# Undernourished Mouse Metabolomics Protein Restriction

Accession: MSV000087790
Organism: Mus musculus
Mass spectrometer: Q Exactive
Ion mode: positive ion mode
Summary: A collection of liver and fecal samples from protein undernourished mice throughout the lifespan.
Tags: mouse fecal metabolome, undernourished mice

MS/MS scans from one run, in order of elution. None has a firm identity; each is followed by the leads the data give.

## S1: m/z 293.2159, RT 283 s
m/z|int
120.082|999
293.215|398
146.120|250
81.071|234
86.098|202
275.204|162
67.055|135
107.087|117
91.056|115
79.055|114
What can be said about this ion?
Tentative composition C14H30NO5+. The selected precursor is its M+1 isotope peak.

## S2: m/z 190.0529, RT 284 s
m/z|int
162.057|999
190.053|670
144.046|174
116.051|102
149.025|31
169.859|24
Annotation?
Tentative composition C7H12NO3S+. This scan alone may not settle the call.

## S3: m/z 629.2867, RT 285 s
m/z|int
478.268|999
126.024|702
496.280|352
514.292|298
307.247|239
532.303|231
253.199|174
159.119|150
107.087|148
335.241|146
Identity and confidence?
Not annotated.
